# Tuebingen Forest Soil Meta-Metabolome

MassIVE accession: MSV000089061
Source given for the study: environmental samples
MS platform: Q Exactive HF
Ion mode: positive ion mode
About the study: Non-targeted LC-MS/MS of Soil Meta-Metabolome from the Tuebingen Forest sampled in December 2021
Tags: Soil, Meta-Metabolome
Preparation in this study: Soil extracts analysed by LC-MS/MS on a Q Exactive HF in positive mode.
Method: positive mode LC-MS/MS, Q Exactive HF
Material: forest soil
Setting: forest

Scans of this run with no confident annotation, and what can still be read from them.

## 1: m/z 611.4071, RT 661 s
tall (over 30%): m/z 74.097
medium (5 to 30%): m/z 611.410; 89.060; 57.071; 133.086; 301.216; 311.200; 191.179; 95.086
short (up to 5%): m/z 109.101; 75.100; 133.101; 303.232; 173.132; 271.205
By mass alone: 95.086 C7H11+, 89.060 C4H9O2+. Often a marker: 89.060 (polyethylene glycol unit); isomers are possible.

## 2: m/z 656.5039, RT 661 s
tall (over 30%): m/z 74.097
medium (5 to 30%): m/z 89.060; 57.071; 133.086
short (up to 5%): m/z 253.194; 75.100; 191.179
By mass alone: 89.060 C4H9O2+.

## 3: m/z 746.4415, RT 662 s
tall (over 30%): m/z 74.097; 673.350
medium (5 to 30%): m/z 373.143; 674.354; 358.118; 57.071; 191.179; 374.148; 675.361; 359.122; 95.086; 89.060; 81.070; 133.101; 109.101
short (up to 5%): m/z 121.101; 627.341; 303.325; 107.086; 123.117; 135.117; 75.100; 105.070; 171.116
By mass alone: 109.101 C8H13+, 95.086 C7H11+, 89.060 C4H9O2+, 81.070 C6H9+, 74.097 C4H12N+.

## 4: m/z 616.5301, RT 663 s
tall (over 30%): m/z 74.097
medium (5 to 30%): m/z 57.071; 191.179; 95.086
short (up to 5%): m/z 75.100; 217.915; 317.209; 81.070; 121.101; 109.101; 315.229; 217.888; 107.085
Tentative formulas, best first: C39H70NO4+, score 0.77. Assuming C39H70NO4+: peaks explained: 191.179 C14H23+, 95.086 C7H11+, 57.071 C4H9+.

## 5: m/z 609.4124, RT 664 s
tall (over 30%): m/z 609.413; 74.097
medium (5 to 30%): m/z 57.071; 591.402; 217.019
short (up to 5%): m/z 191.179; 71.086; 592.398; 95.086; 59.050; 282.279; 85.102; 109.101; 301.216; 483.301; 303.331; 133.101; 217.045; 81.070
Ion formula probably C36H58NaO6+. Another ion of the same compound would help confirm this.

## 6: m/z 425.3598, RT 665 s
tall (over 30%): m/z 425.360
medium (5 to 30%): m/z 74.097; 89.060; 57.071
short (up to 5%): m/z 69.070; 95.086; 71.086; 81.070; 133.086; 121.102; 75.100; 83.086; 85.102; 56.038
Ion formula C24H50NaO4+; adduct and structure open. Another ion of the same compound would help confirm this.

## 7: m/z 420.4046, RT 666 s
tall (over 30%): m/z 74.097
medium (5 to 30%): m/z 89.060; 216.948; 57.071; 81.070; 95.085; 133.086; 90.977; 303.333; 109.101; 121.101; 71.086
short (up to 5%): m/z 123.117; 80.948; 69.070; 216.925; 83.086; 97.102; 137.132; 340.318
Ion formula C24H54NO4+; adduct and structure open. This scan alone may not settle the call.
Peak formulas, by exact mass: 57.071: C4H9+ | 69.070: C5H9+ | 71.086: C5H11+ | 81.070: C6H9+ | 83.086: C6H11+ | 95.085: C7H11+ | 109.101: C8H13+ | 123.117: C9H15+

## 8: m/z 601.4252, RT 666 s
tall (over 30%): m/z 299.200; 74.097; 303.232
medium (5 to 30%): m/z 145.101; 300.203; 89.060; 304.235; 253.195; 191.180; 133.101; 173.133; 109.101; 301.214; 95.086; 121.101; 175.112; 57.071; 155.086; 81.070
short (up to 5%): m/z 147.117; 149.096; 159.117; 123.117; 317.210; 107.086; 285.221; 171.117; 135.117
Ion formula probably C40H57O4+.
Peak formulas, by exact mass: 57.071: C4H9+ | 81.070: C6H9+ | 95.086: C7H11+ | 109.101: C8H13+ | 155.086: C12H11+ | 175.112: C12H15O+ | 191.180: C14H23+ | 253.195: C19H25+ | 299.200: C20H27O2+ | 303.232: C20H31O2+

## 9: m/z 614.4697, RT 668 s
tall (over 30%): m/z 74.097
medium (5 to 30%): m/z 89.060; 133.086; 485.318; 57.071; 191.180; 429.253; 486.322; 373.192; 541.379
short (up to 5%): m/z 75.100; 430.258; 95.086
By mass alone: 89.060 C4H9O2+. Often a marker: 89.060 (polyethylene glycol unit); isomers are possible.

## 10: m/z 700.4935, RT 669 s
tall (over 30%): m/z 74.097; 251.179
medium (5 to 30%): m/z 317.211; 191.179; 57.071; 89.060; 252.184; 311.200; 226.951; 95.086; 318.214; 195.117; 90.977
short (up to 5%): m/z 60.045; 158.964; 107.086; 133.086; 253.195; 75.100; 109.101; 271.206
By mass alone: 95.086 C7H11+, 89.060 C4H9O2+.

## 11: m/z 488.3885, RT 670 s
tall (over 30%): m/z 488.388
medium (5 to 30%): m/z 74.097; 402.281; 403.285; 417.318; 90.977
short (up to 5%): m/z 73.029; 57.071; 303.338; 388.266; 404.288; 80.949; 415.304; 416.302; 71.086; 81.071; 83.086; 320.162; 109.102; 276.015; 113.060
By mass alone: 113.060 C6H9O2+, 83.086 C6H11+, 73.029 C3H5O2+.

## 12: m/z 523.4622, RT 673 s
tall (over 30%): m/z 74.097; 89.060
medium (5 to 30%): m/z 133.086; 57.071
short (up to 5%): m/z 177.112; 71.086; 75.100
By mass alone: 89.060 C4H9O2+, 74.097 C4H12N+. Often a marker: 89.060 (polyethylene glycol unit); isomers are possible.

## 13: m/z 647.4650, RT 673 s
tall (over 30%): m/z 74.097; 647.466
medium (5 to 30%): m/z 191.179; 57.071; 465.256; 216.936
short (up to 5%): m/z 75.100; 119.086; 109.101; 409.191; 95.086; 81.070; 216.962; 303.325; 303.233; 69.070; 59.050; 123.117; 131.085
Ion formula C40H64NaO5+; adduct and structure open. Another ion of the same compound would help confirm this. Much of the strong signal is not assigned to this ion.

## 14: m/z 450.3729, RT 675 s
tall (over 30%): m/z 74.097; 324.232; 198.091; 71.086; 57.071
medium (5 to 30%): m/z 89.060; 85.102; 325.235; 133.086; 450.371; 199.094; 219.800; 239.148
By mass alone: 89.060 C4H9O2+, 85.102 C6H13+. Often a marker: 89.060 (polyethylene glycol unit); isomers are possible.

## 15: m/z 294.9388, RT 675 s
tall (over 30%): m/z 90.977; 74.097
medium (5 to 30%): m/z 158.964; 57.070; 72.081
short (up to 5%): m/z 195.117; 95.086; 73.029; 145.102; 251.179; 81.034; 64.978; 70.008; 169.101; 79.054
Likely inorganic or metal-containing ion.

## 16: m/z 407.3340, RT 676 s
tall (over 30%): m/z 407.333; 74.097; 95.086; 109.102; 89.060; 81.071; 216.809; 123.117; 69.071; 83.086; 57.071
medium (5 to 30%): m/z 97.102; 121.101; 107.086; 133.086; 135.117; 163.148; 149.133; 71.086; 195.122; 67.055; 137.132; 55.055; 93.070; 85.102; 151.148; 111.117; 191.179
C26H47OS+; most likely C26H46OS as [M+H]+. No structure assigned.
Peak formulas, by exact mass: 55.055: C4H7+ | 57.071: C4H9+ | 67.055: C5H7+ | 69.071: C5H9+ | 71.086: C5H11+ | 81.071: C6H9+ | 83.086: C6H11+ | 85.102: C6H13+ | 93.070: C7H9+ | 95.086: C7H11+ | 97.102: C7H13+ | 107.086: C8H11+ | 109.102: C8H13+ | 111.117: C8H15+ | 123.117: C9H15+ | 137.132: C10H17+ | 149.133: C11H17+ | 151.148: C11H19+ | 163.148: C12H19+ | 191.179: C14H23+ | 407.333: C26H47OS+ (precursor)

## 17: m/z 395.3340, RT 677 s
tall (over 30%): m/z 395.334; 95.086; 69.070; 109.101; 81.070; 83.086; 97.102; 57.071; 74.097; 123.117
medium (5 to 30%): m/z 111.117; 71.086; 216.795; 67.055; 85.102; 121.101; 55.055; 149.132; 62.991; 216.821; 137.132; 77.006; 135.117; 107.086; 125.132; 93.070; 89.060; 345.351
By mass alone: 149.132 C11H17+, 137.132 C10H17+, 125.132 C9H17+, 123.117 C9H15+, 111.117 C8H15+, 109.101 C8H13+, 107.086 C8H11+, 97.102 C7H13+, 95.086 C7H11+, 93.070 C7H9+, 89.060 C4H9O2+, 85.102 C6H13+, 83.086 C6H11+, 81.070 C6H9+.

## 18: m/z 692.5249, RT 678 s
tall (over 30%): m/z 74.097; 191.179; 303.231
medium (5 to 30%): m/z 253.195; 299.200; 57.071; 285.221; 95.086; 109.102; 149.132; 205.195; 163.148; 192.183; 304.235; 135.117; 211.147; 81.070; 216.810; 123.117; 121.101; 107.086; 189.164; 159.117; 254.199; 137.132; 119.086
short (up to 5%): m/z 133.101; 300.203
Ion formula probably C44H70NO5+.
Peak formulas, by exact mass: 57.071: C4H9+ | 81.070: C6H9+ | 95.086: C7H11+ | 107.086: C8H11+ | 109.102: C8H13+ | 119.086: C9H11+ | 123.117: C9H15+ | 137.132: C10H17+ | 149.132: C11H17+ | 163.148: C12H19+ | 189.164: C14H21+ | 191.179: C14H23+ | 205.195: C15H25+ | 211.147: C16H19+ | 253.195: C19H25+ | 299.200: C20H27O2+ | 303.231: C20H31O2+

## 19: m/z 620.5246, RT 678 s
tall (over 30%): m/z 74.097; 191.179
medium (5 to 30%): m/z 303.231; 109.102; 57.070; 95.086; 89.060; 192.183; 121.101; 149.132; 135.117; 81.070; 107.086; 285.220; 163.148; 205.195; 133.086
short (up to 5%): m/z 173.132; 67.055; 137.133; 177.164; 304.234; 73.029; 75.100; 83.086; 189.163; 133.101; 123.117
Ion formula probably C38H70NO5+.
Peak formulas, by exact mass: 57.070: C4H9+ | 67.055: C5H7+ | 73.029: C3H5O2+ | 81.070: C6H9+ | 95.086: C7H11+ | 107.086: C8H11+ | 109.102: C8H13+ | 137.133: C10H17+ | 149.132: C11H17+ | 163.148: C12H19+ | 177.164: C13H21+ | 191.179: C14H23+ | 205.195: C15H25+
